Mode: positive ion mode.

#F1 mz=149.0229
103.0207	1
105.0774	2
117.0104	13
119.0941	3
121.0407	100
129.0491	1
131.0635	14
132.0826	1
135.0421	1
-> Tentative composition C8H5O3+. This scan alone may not settle the call. Much of the strong signal is not assigned to this ion. Elutes at 456 s.

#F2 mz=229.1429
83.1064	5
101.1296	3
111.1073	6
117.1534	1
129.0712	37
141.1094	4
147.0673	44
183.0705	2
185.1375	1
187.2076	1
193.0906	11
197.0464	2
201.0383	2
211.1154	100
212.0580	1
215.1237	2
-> Ion formula C12H21O4+; adduct and structure open. This scan alone may not settle the call. Much of the strong signal is not assigned to this ion. Elutes at 457 s.

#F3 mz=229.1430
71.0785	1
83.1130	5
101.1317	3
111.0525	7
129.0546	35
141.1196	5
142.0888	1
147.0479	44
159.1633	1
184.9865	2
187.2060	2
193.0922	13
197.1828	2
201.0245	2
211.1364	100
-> Tentative composition C12H21O4+. This scan alone may not settle the call. Elutes at 460 s.

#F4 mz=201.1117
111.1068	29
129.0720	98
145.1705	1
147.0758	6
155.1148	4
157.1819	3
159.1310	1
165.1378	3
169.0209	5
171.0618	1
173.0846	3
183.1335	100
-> Tentative composition C10H17O4+. This scan alone may not settle the call. Much of the strong signal is not assigned to this ion. Elutes at 460 s.

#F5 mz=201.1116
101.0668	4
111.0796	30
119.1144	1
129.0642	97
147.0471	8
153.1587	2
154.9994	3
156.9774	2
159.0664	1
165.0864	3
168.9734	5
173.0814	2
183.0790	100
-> Tentative composition C10H17O4+. This scan alone may not settle the call. Much of the strong signal is not assigned to this ion. Elutes at 455 s.

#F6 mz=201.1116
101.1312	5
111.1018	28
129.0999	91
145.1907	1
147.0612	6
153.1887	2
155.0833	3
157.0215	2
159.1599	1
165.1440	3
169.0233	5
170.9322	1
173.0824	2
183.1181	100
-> Tentative composition C10H17O4+. This scan alone may not settle the call. Much of the strong signal is not assigned to this ion. Elutes at 457 s.

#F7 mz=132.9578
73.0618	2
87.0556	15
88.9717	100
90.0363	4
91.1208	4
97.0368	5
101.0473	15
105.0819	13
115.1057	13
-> Reads as inorganic or metal-containing ion. This scan alone may not settle the call. Elutes at 454 s.

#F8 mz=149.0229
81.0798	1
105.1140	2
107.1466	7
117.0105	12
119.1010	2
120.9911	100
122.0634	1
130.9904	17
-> Losses from the precursor: C2H4 to 120.9911. Tentative composition C8H5O3+. This scan alone may not settle the call. Elutes at 458 s.

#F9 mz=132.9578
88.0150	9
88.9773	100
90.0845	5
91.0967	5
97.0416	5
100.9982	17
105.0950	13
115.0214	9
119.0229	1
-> Reads as inorganic or metal-containing ion. This scan alone may not settle the call. Elutes at 456 s.

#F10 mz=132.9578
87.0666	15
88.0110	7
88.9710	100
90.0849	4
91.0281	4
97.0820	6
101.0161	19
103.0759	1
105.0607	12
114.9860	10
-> Reads as inorganic or metal-containing ion. This scan alone may not settle the call. Elutes at 457 s.

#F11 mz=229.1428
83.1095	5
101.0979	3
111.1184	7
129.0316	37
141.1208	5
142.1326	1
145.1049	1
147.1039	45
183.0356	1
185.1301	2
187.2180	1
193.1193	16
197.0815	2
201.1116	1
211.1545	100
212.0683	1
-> Ion formula C12H21O4+; adduct and structure open. This scan alone may not settle the call. Much of the strong signal is not assigned to this ion. Elutes at 461 s.

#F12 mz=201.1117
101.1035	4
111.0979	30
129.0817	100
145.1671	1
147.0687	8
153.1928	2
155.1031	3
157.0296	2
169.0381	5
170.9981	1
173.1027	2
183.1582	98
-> Tentative composition C10H17O4+. This scan alone may not settle the call. Much of the strong signal is not assigned to this ion. Elutes at 458 s.

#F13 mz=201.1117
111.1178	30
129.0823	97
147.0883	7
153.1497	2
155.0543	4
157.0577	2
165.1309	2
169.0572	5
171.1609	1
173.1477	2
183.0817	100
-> Tentative composition C10H17O4+. This scan alone may not settle the call. Much of the strong signal is not assigned to this ion. Elutes at 459 s.

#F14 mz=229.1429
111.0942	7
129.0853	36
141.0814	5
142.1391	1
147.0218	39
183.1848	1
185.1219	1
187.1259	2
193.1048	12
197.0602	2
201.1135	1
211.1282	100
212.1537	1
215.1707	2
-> Tentative composition C12H21O4+. This scan alone may not settle the call. Much of the strong signal is not assigned to this ion. Elutes at 456 s.

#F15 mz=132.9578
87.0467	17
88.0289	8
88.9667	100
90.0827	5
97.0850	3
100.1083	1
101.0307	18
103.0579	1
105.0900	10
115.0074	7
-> Reads as inorganic or metal-containing ion. This scan alone may not settle the call. Elutes at 461 s.

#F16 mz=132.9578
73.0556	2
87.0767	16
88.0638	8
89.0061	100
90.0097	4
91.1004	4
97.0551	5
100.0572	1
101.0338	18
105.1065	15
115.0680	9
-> Reads as inorganic or metal-containing ion. This scan alone may not settle the call. Elutes at 459 s.

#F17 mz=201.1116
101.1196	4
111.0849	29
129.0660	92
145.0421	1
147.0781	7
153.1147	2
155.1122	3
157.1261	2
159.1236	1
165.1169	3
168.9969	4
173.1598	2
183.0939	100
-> Tentative composition C10H17O4+. This scan alone may not settle the call. Much of the strong signal is not assigned to this ion. Elutes at 454 s.

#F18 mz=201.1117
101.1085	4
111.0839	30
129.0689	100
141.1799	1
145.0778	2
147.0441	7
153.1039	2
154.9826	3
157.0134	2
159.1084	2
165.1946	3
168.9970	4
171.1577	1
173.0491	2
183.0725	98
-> Tentative composition C10H17O4+. This scan alone may not settle the call. Much of the strong signal is not assigned to this ion. Elutes at 453 s.

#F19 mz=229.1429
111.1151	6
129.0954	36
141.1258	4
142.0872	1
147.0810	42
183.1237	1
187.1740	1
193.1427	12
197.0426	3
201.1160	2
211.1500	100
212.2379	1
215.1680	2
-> Tentative composition C12H21O4+. This scan alone may not settle the call. Much of the strong signal is not assigned to this ion. Elutes at 458 s.

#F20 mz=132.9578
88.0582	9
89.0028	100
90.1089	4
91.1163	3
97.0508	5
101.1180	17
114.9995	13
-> Reads as inorganic or metal-containing ion. This scan alone may not settle the call. Elutes at 455 s.

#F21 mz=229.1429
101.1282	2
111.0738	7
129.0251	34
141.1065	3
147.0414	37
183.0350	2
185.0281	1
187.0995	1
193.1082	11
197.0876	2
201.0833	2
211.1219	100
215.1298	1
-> Tentative composition C12H21O4+. This scan alone may not settle the call. Much of the strong signal is not assigned to this ion. Elutes at 454 s.

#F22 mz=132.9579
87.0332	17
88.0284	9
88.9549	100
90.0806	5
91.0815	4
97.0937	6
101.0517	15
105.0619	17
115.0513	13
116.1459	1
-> Reads as inorganic or metal-containing ion. This scan alone may not settle the call. Elutes at 453 s.

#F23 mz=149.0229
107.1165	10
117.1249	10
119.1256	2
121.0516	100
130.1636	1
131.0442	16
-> Tentative composition C8H5O3+. This scan alone may not settle the call. Much of the strong signal is not assigned to this ion. Elutes at 453 s.

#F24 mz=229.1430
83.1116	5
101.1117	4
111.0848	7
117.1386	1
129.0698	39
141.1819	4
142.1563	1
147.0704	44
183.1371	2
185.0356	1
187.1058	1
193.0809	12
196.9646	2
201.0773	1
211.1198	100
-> Tentative composition C12H21O4+. This scan alone may not settle the call. Much of the strong signal is not assigned to this ion. Elutes at 453 s.

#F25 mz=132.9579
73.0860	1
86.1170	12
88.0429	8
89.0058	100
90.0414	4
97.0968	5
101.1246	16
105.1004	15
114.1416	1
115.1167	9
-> Reads as inorganic or metal-containing ion. This scan alone may not settle the call. Elutes at 460 s.

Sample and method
Species: Homo sapiens
Instrument: LTQ Orbitrap Velos (Thermo Scientific)
Material: maternal plasma
Dataset: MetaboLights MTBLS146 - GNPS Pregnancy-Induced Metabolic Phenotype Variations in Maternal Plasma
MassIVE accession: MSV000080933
